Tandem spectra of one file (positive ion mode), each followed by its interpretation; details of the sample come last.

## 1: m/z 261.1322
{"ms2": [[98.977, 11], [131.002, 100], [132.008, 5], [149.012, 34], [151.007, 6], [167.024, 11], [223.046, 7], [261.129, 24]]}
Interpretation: Ion formula probably C10H22NaO6+. Another ion of the same compound would help confirm this. Some main peaks are unassigned, so the spectrum may be mixed. Retention time: 2.2 min.

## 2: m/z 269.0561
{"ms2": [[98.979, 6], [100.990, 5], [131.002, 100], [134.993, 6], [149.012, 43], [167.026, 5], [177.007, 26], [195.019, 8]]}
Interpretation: Reads as metal adduct ion. (p = 0.74). Retention time: 2.3 min.

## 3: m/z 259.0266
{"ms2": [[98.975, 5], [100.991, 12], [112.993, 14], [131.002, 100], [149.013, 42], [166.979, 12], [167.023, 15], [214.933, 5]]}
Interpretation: Reads as metal adduct ion. (p = 0.82). Retention time: 2.7 min.

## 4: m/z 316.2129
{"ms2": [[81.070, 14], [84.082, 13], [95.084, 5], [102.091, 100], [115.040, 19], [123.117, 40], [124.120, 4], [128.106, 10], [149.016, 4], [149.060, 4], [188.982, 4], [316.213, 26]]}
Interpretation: Likely formula C16H29NO5 ([M+H]+, ion C16H30NO5+). (p = 0.90). Retention time: 2.7 min.
Structure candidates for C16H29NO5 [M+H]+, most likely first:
- COC(=O)CCC(=O)OCCN1C(C)(C)CC(O)CC1(C)C, p=11%
- CC1(C)CC(OC(=O)CCCC(=O)O)CC(C)(C)N1CCO (in silico), p=3%
- COC(=O)CCC(=O)OC1CC(C)(C)N(CCO)C(C)(C)C1 (in silico), p=3%
- other, p=83%
Fragment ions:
- 316.213 precursor
- 128.106 C7H14NO+
- 123.117 C9H15+
- 115.040 C5H7O3+
- 102.091 C5H12NO+
- 95.084 C7H11+
- 84.082 C5H10N+
- 81.070 C6H9+

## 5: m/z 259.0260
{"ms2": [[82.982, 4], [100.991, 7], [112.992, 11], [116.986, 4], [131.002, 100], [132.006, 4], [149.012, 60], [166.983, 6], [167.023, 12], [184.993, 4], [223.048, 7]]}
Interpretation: Reads as metal adduct ion. (p = 0.82). Retention time: 3.3 min.

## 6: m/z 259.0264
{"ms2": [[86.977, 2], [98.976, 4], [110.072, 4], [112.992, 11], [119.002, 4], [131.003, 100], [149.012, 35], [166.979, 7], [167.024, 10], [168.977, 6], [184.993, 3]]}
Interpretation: Reads as metal adduct ion. (p = 0.82). Retention time: 3.8 min.

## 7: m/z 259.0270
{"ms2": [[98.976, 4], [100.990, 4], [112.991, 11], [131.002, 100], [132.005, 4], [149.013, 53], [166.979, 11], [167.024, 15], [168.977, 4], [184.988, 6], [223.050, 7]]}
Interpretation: Reads as metal adduct ion. (p = 0.82). Retention time: 4.3 min.

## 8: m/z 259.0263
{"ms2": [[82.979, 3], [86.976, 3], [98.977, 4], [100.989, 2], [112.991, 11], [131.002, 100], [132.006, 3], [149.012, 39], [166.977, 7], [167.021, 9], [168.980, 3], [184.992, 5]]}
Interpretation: Reads as metal adduct ion. (p = 0.82). Retention time: 4.9 min.

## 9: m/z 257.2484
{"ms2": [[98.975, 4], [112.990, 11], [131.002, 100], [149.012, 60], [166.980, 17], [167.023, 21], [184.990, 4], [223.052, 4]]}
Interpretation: Ion formula probably C16H33O2+. Some main peaks are unassigned, so the spectrum may be mixed. Retention time: 5.2 min.

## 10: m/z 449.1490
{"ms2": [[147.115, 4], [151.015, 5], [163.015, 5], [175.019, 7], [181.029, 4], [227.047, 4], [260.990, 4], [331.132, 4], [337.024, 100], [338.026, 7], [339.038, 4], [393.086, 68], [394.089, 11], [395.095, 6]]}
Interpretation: Tentatively CC(C)(C)c1ccc(OP2(=O)OCC3(COP(=O)(O)OC3)CO2)c(C(C)(C)C)c1 (C19H30O8P2, [M+H]+). (p = 0.54). Retention time: 5.3 min.
Structure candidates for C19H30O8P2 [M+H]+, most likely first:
- CC(C)(C)c1ccc(OP2(=O)OCC3(COP(=O)(O)OC3)CO2)c(C(C)(C)C)c1, p=54%
- other, p=46%
Fragment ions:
- 393.086 C15H23O8P2+
- 337.024 C11H15O8P2+
- 163.015 C5H8O4P+
- 151.015 C4H8O4P+

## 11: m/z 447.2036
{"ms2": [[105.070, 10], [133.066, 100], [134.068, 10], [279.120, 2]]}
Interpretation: Likely formula C24H30O8 ([M+H]+, ion C24H31O8+). (p = 0.88). Retention time: 5.5 min.
Fragment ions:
- 133.066 C9H9O+
- 105.070 C8H9+

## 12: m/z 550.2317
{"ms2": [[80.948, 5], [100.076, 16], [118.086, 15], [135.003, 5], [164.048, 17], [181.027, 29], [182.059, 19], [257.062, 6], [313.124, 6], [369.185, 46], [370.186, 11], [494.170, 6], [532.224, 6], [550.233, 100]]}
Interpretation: Neutral losses: H2O to 532.224, C4H8 to 494.170. Retention time: 5.5 min.

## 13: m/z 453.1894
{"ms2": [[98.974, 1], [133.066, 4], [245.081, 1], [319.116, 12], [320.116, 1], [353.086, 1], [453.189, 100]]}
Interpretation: Likely formula C24H30O7 ([M+Na]+, ion C24H30NaO7+). Likely class: Benzene and substituted derivatives. Another ion of the same compound would help confirm this. (p = 0.81). Retention time: 5.7 min.
Fragment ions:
- 453.189 precursor
- 133.066 C9H9O+

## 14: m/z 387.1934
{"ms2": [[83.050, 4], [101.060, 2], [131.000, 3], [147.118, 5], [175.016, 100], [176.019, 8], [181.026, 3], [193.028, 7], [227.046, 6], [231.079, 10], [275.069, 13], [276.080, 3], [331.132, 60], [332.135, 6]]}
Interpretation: Ion formula probably C19H32O6P+. (p = 0.66). Retention time: 5.8 min.
Structure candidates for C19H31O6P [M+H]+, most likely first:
- CC(C)(C)c1ccc(OP2(=O)OCC(CO)(CO)CO2)c(C(C)(C)C)c1 (in silico), p=18%
- other, p=82%
Fragment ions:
- 331.132 C15H24O6P+
- 275.069 C11H16O6P+
- 231.079 C10H16O4P+
- 227.046 C10H12O4P+
- 175.016 C6H8O4P+
- 147.118 C11H15+

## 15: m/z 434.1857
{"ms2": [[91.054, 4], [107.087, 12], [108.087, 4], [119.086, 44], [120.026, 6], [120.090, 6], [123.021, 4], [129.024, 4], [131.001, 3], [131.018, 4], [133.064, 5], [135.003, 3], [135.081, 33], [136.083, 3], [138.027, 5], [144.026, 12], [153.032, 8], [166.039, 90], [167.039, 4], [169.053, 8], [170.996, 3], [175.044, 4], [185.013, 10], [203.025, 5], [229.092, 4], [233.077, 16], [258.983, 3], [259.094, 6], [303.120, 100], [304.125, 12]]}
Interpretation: Unknown. Retention time: 6.1 min.

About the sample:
MS platform: maXis
Method: Vials
Run type: blank
Title: SEED - Saliva Metabolomics
